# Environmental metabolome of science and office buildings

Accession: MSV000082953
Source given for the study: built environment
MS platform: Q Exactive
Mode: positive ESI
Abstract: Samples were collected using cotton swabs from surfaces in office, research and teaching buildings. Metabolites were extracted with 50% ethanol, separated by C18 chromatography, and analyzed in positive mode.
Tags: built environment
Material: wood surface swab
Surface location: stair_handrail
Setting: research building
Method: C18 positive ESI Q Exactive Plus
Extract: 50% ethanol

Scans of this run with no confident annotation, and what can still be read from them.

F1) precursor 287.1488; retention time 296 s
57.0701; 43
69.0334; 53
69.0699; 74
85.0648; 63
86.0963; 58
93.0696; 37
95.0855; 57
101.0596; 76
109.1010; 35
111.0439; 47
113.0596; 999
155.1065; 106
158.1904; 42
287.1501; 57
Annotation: Likely formula C14H22O6 ([M+H]+, ion C14H23O6+). Confidence 0.73.
Chance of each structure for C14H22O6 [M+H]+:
C=C(C)C(=O)OCCOCCOCCOC(=O)C(=C)C (53%)
not listed (47%)
Peak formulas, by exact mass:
57.0701 C4H9+
69.0334 C4H5O+
69.0699 C5H9+
85.0648 C5H9O+
95.0855 C7H11+ (loss of C7H12O6)
101.0596 C5H9O2+ (loss of C9H14O4)
111.0439 C6H7O2+ (loss of C8H16O4)
113.0596 C6H9O2+ (loss of C8H14O4)
155.1065 C9H15O2+ (loss of C5H8O4)
287.1501 C14H23O6+ precursor

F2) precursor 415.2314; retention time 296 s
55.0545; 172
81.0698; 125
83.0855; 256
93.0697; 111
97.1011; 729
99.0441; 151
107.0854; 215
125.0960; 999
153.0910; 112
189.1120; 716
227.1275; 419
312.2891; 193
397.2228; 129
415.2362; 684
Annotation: Tentative formulas, best first: C21H35O8+ (score 0.67, explains 95%). Under C21H35O8+: fragments: 397.2228 C21H33O7+, 227.1275 C12H19O4+, 189.1120 C9H17O4+, 153.0910 C9H13O2+, 125.0960 C8H13O+, 107.0854 C8H11+, 99.0441 C5H7O2+, 97.1011 C7H13+, 93.0697 C7H9+, 83.0855 C6H11+, 81.0698 C6H9+, 55.0545 C4H7+. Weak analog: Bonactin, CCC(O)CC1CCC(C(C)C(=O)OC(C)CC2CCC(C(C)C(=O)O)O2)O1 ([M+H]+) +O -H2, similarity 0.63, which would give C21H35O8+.

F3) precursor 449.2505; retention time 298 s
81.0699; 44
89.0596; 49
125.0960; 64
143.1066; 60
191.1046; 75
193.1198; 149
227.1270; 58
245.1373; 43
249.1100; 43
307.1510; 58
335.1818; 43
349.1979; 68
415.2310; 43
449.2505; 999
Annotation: Likely formula C23H38O7 ([M+Na]+, ion C23H38NaO7+). Confidence 0.76.
Peak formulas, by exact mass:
81.0699 C6H9+
89.0596 C4H9O2+
125.0960 C8H13O+
143.1066 C8H15O2+
191.1046 C10H16NaO2+
193.1198 C10H18NaO2+
227.1270 C12H19O4+
245.1373 C12H21O5+
249.1100 C12H18NaO4+
307.1510 C15H24NaO5+ (loss of C8H14O2)
335.1818 C17H28NaO5+ (loss of C6H10O2)
349.1979 C18H30NaO5+ (loss of C5H8O2)
449.2505 C23H38NaO7+ precursor

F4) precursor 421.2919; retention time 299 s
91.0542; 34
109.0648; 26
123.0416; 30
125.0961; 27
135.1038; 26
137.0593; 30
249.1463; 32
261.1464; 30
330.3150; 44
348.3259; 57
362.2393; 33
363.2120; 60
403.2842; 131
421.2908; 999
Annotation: Tentative composition C23H42NaO5+. Confidence 0.59.
Peak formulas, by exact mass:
91.0542 C7H7+
109.0648 C7H9O+
123.0416 C5H8NaO2+
125.0961 C8H13O+
137.0593 C8H9O2+
249.1463 C13H22NaO3+ (loss of C10H20O2)
261.1464 C14H22NaO3+ (loss of C9H20O2)
421.2908 C23H42NaO5+ precursor

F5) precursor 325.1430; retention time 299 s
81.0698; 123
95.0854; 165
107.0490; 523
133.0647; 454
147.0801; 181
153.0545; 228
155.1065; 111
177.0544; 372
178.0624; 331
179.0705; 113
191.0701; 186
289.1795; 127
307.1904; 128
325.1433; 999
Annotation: The ion is C20H21O4+. This scan alone may not settle the call. Confidence 0.96.
Peak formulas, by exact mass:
81.0698 C6H9+
95.0854 C7H11+
107.0490 C7H7O+
133.0647 C9H9O+ (loss of C11H12O3)
147.0801 C10H11O+ (loss of C10H10O3)
153.0545 C8H9O3+ (loss of C12H12O)
155.1065 C9H15O2+ (loss of C11H6O2)
177.0544 C10H9O3+ (loss of C10H12O)
178.0624 C10H10O3+•
179.0705 C10H11O3+ (loss of C10H10O)
191.0701 C11H11O3+ (loss of C9H10O)
325.1433 C20H21O4+ precursor

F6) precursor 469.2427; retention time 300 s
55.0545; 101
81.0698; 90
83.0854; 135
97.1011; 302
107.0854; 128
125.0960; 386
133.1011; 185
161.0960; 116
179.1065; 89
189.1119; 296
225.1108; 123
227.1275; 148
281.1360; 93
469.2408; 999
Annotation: Tentative composition C24H37O9+. Confidence 0.57.
Peak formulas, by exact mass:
55.0545 C4H7+
81.0698 C6H9+
83.0854 C6H11+
97.1011 C7H13+
107.0854 C8H11+
125.0960 C8H13O+
133.1011 C10H13+
161.0960 C11H13O+
179.1065 C11H15O2+
189.1119 C9H17O4+
227.1275 C12H19O4+
469.2408 C24H37O9+ precursor

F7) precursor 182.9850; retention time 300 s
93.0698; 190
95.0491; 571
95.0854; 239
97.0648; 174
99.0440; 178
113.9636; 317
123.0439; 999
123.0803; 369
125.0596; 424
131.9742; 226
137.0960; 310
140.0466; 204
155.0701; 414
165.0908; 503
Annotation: Probably not a sample metabolite as such: iron adduct ion, FeC5H7N2O2+. This scan alone may not settle the call. Confidence 0.92.

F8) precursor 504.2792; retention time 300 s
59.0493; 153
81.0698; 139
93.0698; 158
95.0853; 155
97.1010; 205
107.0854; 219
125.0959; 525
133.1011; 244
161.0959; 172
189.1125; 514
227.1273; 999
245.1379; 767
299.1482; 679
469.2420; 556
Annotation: Tentative composition C24H42NO10+.
Peak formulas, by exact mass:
59.0493 C3H7O+
81.0698 C6H9+
93.0698 C7H9+
95.0853 C7H11+
97.1010 C7H13+
107.0854 C8H11+
125.0959 C8H13O+
133.1011 C10H13+
161.0959 C11H13O+
189.1125 C9H17O4+
227.1273 C12H19O4+
245.1379 C12H21O5+
299.1482 C15H23O6+
469.2420 C24H37O9+ (loss of H2O + NH3)

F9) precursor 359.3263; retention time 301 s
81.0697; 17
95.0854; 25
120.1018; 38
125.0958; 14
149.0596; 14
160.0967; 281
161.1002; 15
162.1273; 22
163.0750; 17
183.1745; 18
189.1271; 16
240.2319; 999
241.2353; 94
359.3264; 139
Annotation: [M]+ of C20H43N2O3; probably CCCCCCCCCCCC(=O)NCCC[N+](C)(C)CC(O)CO or a near isomer. Class: Fatty Acyls. Confidence 0.72.
Chance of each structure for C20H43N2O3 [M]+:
CCCCCCCCCCCC(=O)NCCC[N+](C)(C)CC(O)CO (72%)
not listed (28%)
Peak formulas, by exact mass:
160.0967 C7H14NO3+ (loss of C13H29N)
240.2319 C15H30NO+ (loss of C5H13NO2)
359.3264 C20H43N2O3+ precursor

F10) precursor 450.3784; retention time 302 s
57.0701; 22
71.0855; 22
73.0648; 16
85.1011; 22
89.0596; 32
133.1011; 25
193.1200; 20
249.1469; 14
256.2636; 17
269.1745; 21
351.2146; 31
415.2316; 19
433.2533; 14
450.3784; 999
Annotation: By mass alone: 133.1011 C10H13+, 89.0596 C4H9O2+, 85.1011 C6H13+, 73.0648 C4H9O+, 71.0855 C5H11+, 57.0701 C4H9+.

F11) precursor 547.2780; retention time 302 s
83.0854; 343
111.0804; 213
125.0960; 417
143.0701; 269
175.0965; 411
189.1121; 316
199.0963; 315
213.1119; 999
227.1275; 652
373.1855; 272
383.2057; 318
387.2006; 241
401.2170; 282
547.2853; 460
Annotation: Tentative formulas, best first: C25H44N2O9P+ (score 0.80, explains 92%). If right, neutral C25H43N2O9P, [M+H]+. Under C25H44N2O9P+: fragments: 227.1275 C12H19O4+, 213.1119 C11H17O4+, 199.0963 C10H15O4+, 189.1121 C9H17O4+, 175.0965 C8H15O4+, 143.0701 C7H11O3+, 125.0960 C8H13O+, 111.0804 C7H11O+, 83.0854 C6H11+.

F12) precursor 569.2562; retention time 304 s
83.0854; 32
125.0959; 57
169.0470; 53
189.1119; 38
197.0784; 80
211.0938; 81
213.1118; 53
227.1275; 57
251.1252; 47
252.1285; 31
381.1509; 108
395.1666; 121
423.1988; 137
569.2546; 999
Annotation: Likely formula C26H42O12 ([M+Na]+, ion C26H42NaO12+). Confidence 0.78.
Peak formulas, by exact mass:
83.0854 C6H11+
125.0959 C8H13O+
169.0470 C6H10NaO4+
189.1119 C9H17O4+
197.0784 C8H14NaO4+
211.0938 C9H16NaO4+
213.1118 C11H17O4+
227.1275 C12H19O4+
251.1252 C12H20NaO4+
381.1509 C17H26NaO8+ (loss of C9H16O4)
395.1666 C18H28NaO8+ (loss of C8H14O4)
423.1988 C20H32NaO8+ (loss of C6H10O4)
569.2546 C26H42NaO12+ precursor

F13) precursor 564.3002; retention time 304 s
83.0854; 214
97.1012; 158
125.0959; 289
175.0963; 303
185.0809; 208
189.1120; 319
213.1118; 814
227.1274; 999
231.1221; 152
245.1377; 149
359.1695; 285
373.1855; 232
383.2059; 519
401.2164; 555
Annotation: Likely formula C26H42O12 ([M+NH4]+, ion C26H46NO12+). Confidence 0.81.
Peak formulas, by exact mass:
83.0854 C6H11+
97.1012 C7H13+
125.0959 C8H13O+
175.0963 C8H15O4+
185.0809 C9H13O4+
189.1120 C9H17O4+
213.1118 C11H17O4+
227.1274 C12H19O4+
231.1221 C11H19O5+
245.1377 C12H21O5+
359.1695 C17H27O8+
373.1855 C18H29O8+ (loss of C8H17NO4)
383.2059 C20H31O7+ (loss of C6H15NO5)
401.2164 C20H33O8+ (loss of C6H13NO4)

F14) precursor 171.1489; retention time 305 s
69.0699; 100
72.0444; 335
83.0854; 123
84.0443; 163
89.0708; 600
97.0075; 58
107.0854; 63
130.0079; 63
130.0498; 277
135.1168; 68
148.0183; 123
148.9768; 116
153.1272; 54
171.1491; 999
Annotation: Likely formula C9H18N2O ([M+H]+, ion C9H19N2O+). Confidence 0.90.
Chance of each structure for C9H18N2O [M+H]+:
3-Cyclohexyl-1,1-dimethylurea, CN(C)C(=O)NC1CCCCC1 (14%)
not listed (86%)
Peak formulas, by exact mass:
69.0699 C5H9+ (loss of C4H10N2O)
72.0444 C3H6NO+ (loss of C6H13N)
83.0854 C6H11+ (loss of C3H8N2O)
84.0443 C4H6NO+ (loss of C5H13N)
89.0708 C3H9N2O+ (loss of C6H10)
107.0854 C8H11+ (loss of CH8N2O)
171.1491 C9H19N2O+ precursor

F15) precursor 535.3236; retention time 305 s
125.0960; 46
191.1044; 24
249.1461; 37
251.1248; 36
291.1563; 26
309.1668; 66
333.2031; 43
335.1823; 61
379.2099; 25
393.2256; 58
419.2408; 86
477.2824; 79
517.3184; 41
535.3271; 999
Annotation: By mass alone: 125.0960 C8H13O+. Tentative formulas, best first: C28H48NaO8+ (score 0.11, explains 91%).

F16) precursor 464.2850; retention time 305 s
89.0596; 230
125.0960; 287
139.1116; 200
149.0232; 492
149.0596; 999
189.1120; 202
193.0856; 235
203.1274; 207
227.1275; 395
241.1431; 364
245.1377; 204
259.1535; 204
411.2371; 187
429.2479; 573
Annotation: Tentative composition C22H42NO9+.
Peak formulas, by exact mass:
89.0596 C4H9O2+
125.0960 C8H13O+
139.1116 C9H15O+
149.0232 C8H5O3+
149.0596 C9H9O2+
189.1120 C9H17O4+
193.0856 C11H13O3+
203.1274 C10H19O4+
227.1275 C12H19O4+
241.1431 C13H21O4+
245.1377 C12H21O5+
259.1535 C13H23O5+
411.2371 C22H35O7+ (loss of 2 H2O + NH3)
429.2479 C22H37O8+ (loss of H2O + NH3)

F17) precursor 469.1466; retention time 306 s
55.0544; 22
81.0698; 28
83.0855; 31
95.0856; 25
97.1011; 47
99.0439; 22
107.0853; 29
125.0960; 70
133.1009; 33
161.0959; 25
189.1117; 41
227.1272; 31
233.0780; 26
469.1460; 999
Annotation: Tentative composition C23H26NaO9+. Confidence 0.67.
Peak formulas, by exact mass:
55.0544 C4H7+
81.0698 C6H9+
83.0855 C6H11+
95.0856 C7H11+
97.1011 C7H13+
99.0439 C5H7O2+
107.0853 C8H11+
125.0960 C8H13O+
133.1009 C10H13+
161.0959 C11H13O+
189.1117 C9H17O4+
227.1272 C12H19O4+
233.0780 C11H14NaO4+
469.1460 C23H26NaO9+ precursor

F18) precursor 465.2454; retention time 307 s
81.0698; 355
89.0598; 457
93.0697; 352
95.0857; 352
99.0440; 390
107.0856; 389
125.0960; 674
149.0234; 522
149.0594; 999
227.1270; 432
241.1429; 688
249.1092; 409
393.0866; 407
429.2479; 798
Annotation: By mass alone: 125.0960 C8H13O+, 107.0856 C8H11+, 99.0440 C5H7O2+, 95.0857 C7H11+, 93.0697 C7H9+, 89.0598 C4H9O2+, 81.0698 C6H9+. Tentative formulas, best first: C23H38NaO8+ (score 0.11, explains 87%).

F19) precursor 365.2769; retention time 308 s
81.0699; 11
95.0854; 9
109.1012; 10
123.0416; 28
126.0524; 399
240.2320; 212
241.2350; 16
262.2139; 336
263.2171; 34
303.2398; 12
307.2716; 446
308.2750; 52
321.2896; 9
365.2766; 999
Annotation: [M+Na]+ of C19H38N2O3; probably Lauramidopropyl betaine, CCCCCCCCCCCC(=O)NCCC[N+](C)(C)CC(=O)[O-] or a near isomer. Confidence 0.85.
Chance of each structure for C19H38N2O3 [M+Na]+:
Lauramidopropyl betaine, CCCCCCCCCCCC(=O)NCCC[N+](C)(C)CC(=O)[O-] (85%)
not listed (15%)
Peak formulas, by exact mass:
123.0416 C5H8NaO2+
126.0524 C4H9NNaO2+
240.2320 C15H30NO+ (loss of C4H8NNaO2)
262.2139 C15H29NNaO+ (loss of C4H9NO2)
307.2716 C17H36N2NaO+ (loss of C2H2O2)
365.2766 C19H38N2NaO3+ precursor

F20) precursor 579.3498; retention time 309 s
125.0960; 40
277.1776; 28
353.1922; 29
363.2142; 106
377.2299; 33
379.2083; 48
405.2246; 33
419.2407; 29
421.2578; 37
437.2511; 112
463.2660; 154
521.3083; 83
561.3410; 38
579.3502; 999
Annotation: Tentative formulas, best first: C30H52NaO9+ (score 0.68, explains 96%). If right, neutral C30H52O9, [M+Na]+. Under C30H52NaO9+: main product ions: 561.3410 C30H50NaO8+, 521.3083 C27H46NaO8+, 463.2660 C24H40NaO7+, 437.2511 C22H38NaO7+, 421.2578 C24H37O6+, 419.2407 C22H36NaO6+, 405.2246 C21H34NaO6+, 379.2083 C19H32NaO6+, 377.2299 C20H34NaO5+, 363.2142 C19H32NaO5+, 353.1922 C17H30NaO6+, 277.1776 C15H26NaO3+, 125.0960 C8H13O+.

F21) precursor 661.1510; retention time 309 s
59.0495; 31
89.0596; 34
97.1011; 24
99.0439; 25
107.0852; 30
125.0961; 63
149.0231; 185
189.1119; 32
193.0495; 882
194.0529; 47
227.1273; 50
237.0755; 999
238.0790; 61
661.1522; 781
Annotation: Likely formula C32H30O14 ([M+Na]+, ion C32H30NaO14+). Class: Benzene and substituted derivatives. Confidence 0.82.
Chance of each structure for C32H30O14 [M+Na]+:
O=C(OCCO)c1ccc(C(=O)OCCOC(=O)c2ccc(C(=O)OCCOC(=O)c3ccc(C(=O)OCCO)cc3)cc2)cc1 (46%)
O=C(OCCO)c1cccc(C(=O)OCCOC(=O)c2ccc(C(=O)OCCOC(=O)c3cccc(C(=O)OCCO)c3)cc2)c1 (3%)
not listed (51%)
Peak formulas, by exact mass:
125.0961 C8H13O+
149.0231 C8H5O3+
193.0495 C10H9O4+
227.1273 C12H19O4+
237.0755 C12H13O5+
661.1522 C32H30NaO14+ precursor

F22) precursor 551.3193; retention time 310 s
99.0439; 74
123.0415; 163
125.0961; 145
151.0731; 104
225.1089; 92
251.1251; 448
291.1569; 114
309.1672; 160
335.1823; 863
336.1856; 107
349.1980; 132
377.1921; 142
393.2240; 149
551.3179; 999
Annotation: Tentative composition C28H48NaO9+. Confidence 0.69.
Peak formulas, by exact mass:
99.0439 C5H7O2+
123.0415 C5H8NaO2+
125.0961 C8H13O+
151.0731 C7H12NaO2+
225.1089 C10H18NaO4+
251.1251 C12H20NaO4+
291.1569 C15H24NaO4+
309.1672 C15H26NaO5+
335.1823 C17H28NaO5+
349.1980 C18H30NaO5+
377.1921 C19H30NaO6+ (loss of C9H18O3)
393.2240 C20H34NaO6+ (loss of C8H14O3)
551.3179 C28H48NaO9+ precursor

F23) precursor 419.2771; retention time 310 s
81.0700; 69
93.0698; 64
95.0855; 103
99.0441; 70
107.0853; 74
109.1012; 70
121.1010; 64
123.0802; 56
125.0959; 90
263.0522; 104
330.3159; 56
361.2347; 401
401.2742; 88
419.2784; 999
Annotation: Likely formula C23H40O5 ([M+Na]+, ion C23H40NaO5+). Confidence 0.77.
Chance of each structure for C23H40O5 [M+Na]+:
CC1CCC2C3(C)COC(C)(C)OC3CCC2(C)C12CCC(CO)(CCO)O2 (22%)
CC(C)C12CCC3C4(C)CCCC(C)(CO)C4C(CO)C3(O)C1OC(C)(C)O2 (5%)
CC1(C)OCC(C2(C)CCC3C4(C)CCCC(C)(C)C4C(O)C(O)C3(C)O2)O1 (5%)
not listed (68%)
Peak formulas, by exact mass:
81.0700 C6H9+
93.0698 C7H9+
95.0855 C7H11+
99.0441 C5H7O2+
107.0853 C8H11+
109.1012 C8H13+
121.1010 C9H13+
123.0802 C8H11O+
125.0959 C8H13O+
361.2347 C20H34NaO4+ (loss of C3H6O)
419.2784 C23H40NaO5+ precursor

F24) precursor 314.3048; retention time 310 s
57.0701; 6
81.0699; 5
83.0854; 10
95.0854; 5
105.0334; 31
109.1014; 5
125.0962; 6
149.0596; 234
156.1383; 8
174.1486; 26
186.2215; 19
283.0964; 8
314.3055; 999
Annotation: Likely formula C19H40NO2 ([M]+, ion C19H40NO2+).

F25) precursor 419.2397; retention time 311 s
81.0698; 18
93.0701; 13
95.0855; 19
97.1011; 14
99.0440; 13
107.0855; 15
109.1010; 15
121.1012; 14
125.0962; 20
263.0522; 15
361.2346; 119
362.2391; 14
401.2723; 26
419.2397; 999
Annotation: Likely formula C22H36O6 ([M+Na]+, ion C22H36NaO6+). Confidence 0.78.
Chance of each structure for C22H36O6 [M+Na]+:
10-Hydroxy-18-methoxybetaenone, CCC(C)C1C(C)(O)C(=O)C2(O)CC(C)(O)CC(C)C2C1(C)C(=O)C=COC (7%)
CCC1OC(=O)C(C)C(O)C(C)C2OC3(OC1(C)C=C3C)C(C)CC2(C)OC (6%)
not listed (87%)
Peak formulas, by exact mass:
81.0698 C6H9+
93.0701 C7H9+
95.0855 C7H11+
97.1011 C7H13+
99.0440 C5H7O2+
107.0855 C8H11+
109.1010 C8H13+
121.1012 C9H13+
125.0962 C8H13O+
263.0522 C11H12NaO6+ (loss of C11H24)
361.2346 C20H34NaO4+ (loss of C2H2O2)
419.2397 C22H36NaO6+ precursor

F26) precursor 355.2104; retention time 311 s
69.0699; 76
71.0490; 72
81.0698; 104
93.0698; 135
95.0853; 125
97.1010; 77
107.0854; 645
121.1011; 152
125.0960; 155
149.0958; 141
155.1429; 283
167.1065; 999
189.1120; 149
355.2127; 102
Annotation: Likely formula C19H30O6 ([M+H]+, ion C19H31O6+). Confidence 0.85.
Peak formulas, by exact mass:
69.0699 C5H9+
71.0490 C4H7O+
81.0698 C6H9+
93.0698 C7H9+
95.0853 C7H11+
97.1010 C7H13+
107.0854 C8H11+
121.1011 C9H13+
125.0960 C8H13O+
149.0958 C10H13O+
155.1429 C10H19O+
167.1065 C10H15O2+ (loss of C9H16O4)
189.1120 C9H17O4+ (loss of C10H14O2)
355.2127 C19H31O6+ precursor

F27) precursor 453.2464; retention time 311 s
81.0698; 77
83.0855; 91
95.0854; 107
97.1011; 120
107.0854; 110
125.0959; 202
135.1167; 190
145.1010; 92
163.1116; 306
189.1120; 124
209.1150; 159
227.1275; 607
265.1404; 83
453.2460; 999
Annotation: Tentative composition C24H37O8+. Another ion of the same compound would help confirm this. Confidence 0.70.
Peak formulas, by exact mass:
81.0698 C6H9+
83.0855 C6H11+
95.0854 C7H11+
97.1011 C7H13+
107.0854 C8H11+
125.0959 C8H13O+
135.1167 C10H15+
145.1010 C11H13+
163.1116 C11H15O+
189.1120 C9H17O4+
227.1275 C12H19O4+
453.2460 C24H37O8+ precursor

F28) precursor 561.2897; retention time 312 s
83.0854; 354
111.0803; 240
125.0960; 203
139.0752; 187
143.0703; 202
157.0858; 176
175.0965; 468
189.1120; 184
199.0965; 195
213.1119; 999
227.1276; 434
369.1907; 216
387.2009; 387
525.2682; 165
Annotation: Tentative composition C27H45O12+.
Peak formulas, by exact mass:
83.0854 C6H11+
111.0803 C7H11O+
125.0960 C8H13O+
139.0752 C8H11O2+
143.0703 C7H11O3+
157.0858 C8H13O3+
175.0965 C8H15O4+
189.1120 C9H17O4+
199.0965 C10H15O4+
213.1119 C11H17O4+
227.1276 C12H19O4+
369.1907 C19H29O7+ (loss of C8H16O5)
387.2009 C19H31O8+ (loss of C8H14O4)
525.2682 C27H41O10+ (loss of 2 H2O)

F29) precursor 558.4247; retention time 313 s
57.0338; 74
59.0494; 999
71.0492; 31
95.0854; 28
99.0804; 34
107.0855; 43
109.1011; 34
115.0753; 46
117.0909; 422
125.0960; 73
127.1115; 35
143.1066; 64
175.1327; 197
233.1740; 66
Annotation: By mass alone: 143.1066 C8H15O2+, 125.0960 C8H13O+, 117.0909 C6H13O2+, 59.0494 C3H7O+, 57.0338 C3H5O+.
